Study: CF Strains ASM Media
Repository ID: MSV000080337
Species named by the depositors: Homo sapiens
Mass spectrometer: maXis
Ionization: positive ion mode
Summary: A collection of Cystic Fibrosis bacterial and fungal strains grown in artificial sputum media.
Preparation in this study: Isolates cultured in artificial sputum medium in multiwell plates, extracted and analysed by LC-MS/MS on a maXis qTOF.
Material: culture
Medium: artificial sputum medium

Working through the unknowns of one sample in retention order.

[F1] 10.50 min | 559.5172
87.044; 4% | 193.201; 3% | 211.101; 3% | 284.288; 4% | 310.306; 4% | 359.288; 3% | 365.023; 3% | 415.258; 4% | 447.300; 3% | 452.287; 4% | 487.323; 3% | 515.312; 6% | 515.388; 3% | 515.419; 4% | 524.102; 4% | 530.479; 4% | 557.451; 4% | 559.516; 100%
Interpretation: Ion formula probably C34H68N2NaO2+. Another ion of the same compound would help confirm this.

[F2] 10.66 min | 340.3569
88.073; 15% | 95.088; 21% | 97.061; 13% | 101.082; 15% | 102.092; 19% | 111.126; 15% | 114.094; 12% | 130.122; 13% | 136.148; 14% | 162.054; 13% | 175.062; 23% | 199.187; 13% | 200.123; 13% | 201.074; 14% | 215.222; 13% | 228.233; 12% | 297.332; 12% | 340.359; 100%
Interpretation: Ion formula probably C22H46NO+. A better scan would help confirm this. Much of the strong signal is not assigned to this ion.

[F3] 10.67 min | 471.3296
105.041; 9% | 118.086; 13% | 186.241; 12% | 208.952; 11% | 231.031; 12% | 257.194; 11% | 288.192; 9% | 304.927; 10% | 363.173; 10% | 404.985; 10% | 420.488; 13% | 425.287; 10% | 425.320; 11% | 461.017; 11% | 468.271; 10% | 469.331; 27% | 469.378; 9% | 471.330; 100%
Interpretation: Mass differences fit C2H6O to 425.287. Small ions: 118.086 C5H12NO2+.

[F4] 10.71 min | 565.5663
154.203; 5% | 170.972; 5% | 264.272; 5% | 281.296; 19% C18H37N2+ | 282.280; 100% C18H36NO+ | 283.282; 18% | 284.293; 11% C18H38NO+ | 299.306; 21% C18H39N2O+ | 299.346; 6% | 309.329; 12% C20H41N2+ | 310.311; 98% C20H40NO+ | 311.313; 29% | 312.320; 8% | 327.335; 17% C20H43N2O+ | 328.344; 10% | 562.328; 6% | 563.531; 6% | 565.558; 6%
Interpretation: [M+H]+ of C36H72N2O2; probably N-[2-(hexadecanoylamino)ethyl]octadecanamide, CCCCCCCCCCCCCCCCCC(=O)NCCNC(=O)CCCCCCCCCCCCCCC or a near isomer. Class: Fatty Acyls.
Structure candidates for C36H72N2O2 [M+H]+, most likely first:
- N-[2-(hexadecanoylamino)ethyl]octadecanamide, CCCCCCCCCCCCCCCCCC(=O)NCCNC(=O)CCCCCCCCCCCCCCC, p=0.75
- other, p=0.25

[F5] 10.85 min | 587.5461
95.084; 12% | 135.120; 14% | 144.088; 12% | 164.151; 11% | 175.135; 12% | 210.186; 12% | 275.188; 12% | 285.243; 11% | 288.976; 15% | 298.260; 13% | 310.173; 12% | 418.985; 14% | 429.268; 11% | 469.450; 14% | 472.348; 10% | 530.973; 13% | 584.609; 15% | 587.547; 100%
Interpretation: Ion formula C36H72N2NaO2+; adduct and structure open. Another ion of the same compound would help confirm this.

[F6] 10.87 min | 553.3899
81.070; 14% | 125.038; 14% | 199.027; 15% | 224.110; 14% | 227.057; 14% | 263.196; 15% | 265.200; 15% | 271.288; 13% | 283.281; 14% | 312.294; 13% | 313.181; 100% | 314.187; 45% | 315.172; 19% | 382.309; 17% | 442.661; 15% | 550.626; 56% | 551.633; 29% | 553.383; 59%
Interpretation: Ion formula probably C33H54NaO5+. A better scan would help confirm this. Much of the strong signal is not assigned to this ion.

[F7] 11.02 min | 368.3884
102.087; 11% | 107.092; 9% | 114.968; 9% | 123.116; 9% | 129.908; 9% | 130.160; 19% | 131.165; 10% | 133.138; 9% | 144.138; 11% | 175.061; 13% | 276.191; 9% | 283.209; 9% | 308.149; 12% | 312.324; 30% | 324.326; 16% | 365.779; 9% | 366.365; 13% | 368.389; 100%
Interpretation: Ion formula probably C24H50NO+.

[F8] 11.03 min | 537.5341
90.975; 6% | 155.036; 6% | 157.119; 6% | 175.021; 6% | 183.105; 6% | 256.280; 6% | 264.272; 13% | 273.160; 6% | 281.295; 14% C18H37N2+ | 282.279; 100% C18H36NO+ | 283.280; 28% | 299.305; 20% C18H39N2O+ | 299.351; 6% | 300.305; 10% | 311.299; 7% | 426.796; 8% | 453.170; 6% | 534.363; 6%
Interpretation: Likely formula C34H68N2O2 ([M+H]+, ion C34H69N2O2+).
Structure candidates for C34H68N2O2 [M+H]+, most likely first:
- N-[2-(hexadecanoylamino)ethyl]hexadecanamide, CCCCCCCCCCCCCCCC(=O)NCCNC(=O)CCCCCCCCCCCCCCC, p=0.38
- 2-hexyl-N-[2-(2-hexyldecanoylamino)ethyl]decanamide, CCCCCCCCC(CCCCCC)C(=O)NCCNC(=O)C(CCCCCC)CCCCCCCC, p=0.04
- other, p=0.58

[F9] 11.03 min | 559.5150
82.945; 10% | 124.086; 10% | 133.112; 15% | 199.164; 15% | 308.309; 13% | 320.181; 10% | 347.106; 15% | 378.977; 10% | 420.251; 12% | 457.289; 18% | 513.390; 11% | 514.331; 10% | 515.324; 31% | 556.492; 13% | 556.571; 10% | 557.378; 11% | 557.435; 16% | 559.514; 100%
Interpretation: Ion formula probably C34H68N2NaO2+. Another ion of the same compound would help confirm this.

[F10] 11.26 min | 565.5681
109.105; 14% | 215.211; 15% C12H27N2O+ | 252.267; 27% C17H34N+ | 264.270; 100% C18H34N+ | 266.185; 12% | 281.290; 22% | 282.279; 57% C18H36NO+ | 283.282; 23% | 284.296; 17% C18H38NO+ | 299.303; 19% C18H39N2O+ | 310.311; 52% C20H40NO+ | 319.030; 13% | 421.341; 15% | 516.318; 14% | 562.330; 20% | 563.187; 13% | 563.335; 14% | 563.495; 13%
Interpretation: Tentatively N-[2-(hexadecanoylamino)ethyl]octadecanamide, CCCCCCCCCCCCCCCCCC(=O)NCCNC(=O)CCCCCCCCCCCCCCC or a related isomer (C36H72N2O2, [M+H]+). A better scan would help confirm this.
Structure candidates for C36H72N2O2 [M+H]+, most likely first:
- N-[2-(hexadecanoylamino)ethyl]octadecanamide, CCCCCCCCCCCCCCCCCC(=O)NCCNC(=O)CCCCCCCCCCCCCCC, p=0.60
- other, p=0.40

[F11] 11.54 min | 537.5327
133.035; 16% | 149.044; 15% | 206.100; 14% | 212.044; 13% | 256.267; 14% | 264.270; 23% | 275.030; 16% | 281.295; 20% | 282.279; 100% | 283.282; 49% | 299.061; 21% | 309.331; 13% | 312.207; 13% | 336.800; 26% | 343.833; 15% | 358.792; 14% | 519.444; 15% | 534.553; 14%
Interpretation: Ion formula probably C34H69N2O2+. A better scan would help confirm this. Much of the strong signal is not assigned to this ion.

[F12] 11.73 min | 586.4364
133.101; 6% C10H13+ | 174.037; 6% | 191.057; 8% | 286.155; 9% C16H20N3O2+ | 306.121; 7% | 362.186; 24% C22H24N3O2+ | 363.194; 9% | 418.251; 37% C26H32N3O2+ | 419.253; 14% | 420.265; 8% C26H34N3O2+ | 474.312; 100% C30H40N3O2+ | 475.314; 41% | 476.312; 14% | 530.372; 33% C34H48N3O2+ (loss of C4H8) | 531.377; 17% | 532.379; 11% | 584.599; 8% | 586.438; 19% C38H56N3O2+ precursor
Interpretation: Ion formula probably C38H56N3O2+. A better scan would help confirm this.

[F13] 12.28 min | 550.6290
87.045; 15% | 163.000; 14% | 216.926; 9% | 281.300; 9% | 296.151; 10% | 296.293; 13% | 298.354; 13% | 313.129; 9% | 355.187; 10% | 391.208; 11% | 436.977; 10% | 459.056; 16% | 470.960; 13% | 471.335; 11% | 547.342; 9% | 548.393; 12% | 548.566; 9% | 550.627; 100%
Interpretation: Ion formula probably C38H80N+. Much of the strong signal is not assigned to this ion.

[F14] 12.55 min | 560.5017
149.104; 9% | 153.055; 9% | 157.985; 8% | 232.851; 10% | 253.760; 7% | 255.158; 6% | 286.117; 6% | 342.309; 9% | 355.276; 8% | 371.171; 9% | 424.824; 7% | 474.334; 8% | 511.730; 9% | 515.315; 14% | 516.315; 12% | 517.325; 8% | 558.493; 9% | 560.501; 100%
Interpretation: Ion formula C34H67NNaO3+; adduct and structure open. Another ion of the same compound would help confirm this.

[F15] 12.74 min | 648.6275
109.101; 10% C8H13+ | 111.114; 8% | 135.118; 12% C10H15+ | 242.290; 9% | 248.058; 11% | 252.275; 15% | 255.130; 9% | 264.268; 100% C18H34N+ | 265.271; 13% | 265.323; 12% | 282.276; 17% | 283.279; 12% | 302.716; 8% | 527.444; 8% | 600.613; 8% C41H78NO+ (loss of CH4O2) | 608.428; 9% | 645.495; 8% | 646.624; 13%
Interpretation: Probably Cer 42:2;O2, C42H81NO3, as [M+H]+.

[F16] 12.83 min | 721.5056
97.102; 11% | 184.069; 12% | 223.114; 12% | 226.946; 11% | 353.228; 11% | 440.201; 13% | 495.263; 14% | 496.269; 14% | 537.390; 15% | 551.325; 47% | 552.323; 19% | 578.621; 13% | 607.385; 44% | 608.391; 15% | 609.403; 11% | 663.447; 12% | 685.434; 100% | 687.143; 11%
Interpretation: Ion formula probably C44H70N2O4P+. Another ion of the same compound would help confirm this. Much of the strong signal is not assigned to this ion.

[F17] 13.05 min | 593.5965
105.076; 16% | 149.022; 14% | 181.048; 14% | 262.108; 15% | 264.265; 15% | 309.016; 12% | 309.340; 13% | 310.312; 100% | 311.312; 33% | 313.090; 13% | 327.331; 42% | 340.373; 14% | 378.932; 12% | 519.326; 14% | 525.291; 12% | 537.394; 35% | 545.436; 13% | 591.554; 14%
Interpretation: Likely formula C38H76N2O2 ([M+H]+, ion C38H77N2O2+). Much of the strong signal is not assigned to this ion.

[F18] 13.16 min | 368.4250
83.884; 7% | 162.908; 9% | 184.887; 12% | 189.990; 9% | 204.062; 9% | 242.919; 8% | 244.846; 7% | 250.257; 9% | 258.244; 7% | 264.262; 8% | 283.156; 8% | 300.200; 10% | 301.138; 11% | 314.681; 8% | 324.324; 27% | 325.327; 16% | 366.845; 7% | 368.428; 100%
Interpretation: Ion formula probably C25H54N+.

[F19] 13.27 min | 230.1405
107.060; 47% C6H7N2+ | 108.914; 11% | 115.058; 11% | 117.054; 10% | 117.978; 9% | 121.073; 15% | 124.087; 100% C6H10N3+ | 125.094; 28% | 148.085; 20% | 148.108; 16% | 149.083; 11% C7H9N4+ (loss of C5H7N) | 171.047; 11% | 173.091; 15% | 187.097; 12% C10H11N4+ (loss of C2H5N) | 189.114; 10% C10H13N4+ (loss of C2H3N) | 190.135; 13% C11H16N3+ (loss of CN2) | 213.139; 10% | 230.144; 25%
Interpretation: Ion formula probably C12H16N5+. This spectrum alone may not be enough to confirm it.

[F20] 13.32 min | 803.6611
86.098; 13% C5H12N+ | 118.958; 13% | 124.057; 14% | 125.001; 13% C2H6O4P+ | 184.075; 100% C12H10NO+ | 185.082; 24% C9H13O4+ | 224.116; 11% | 283.022; 9% | 290.830; 10% | 328.771; 12% | 339.296; 10% | 397.372; 13% | 514.602; 11% | 564.526; 9% | 602.513; 10% | 615.493; 9% | 661.599; 26% | 689.147; 12%
Interpretation: Ion formula probably C45H92N2O7P+.
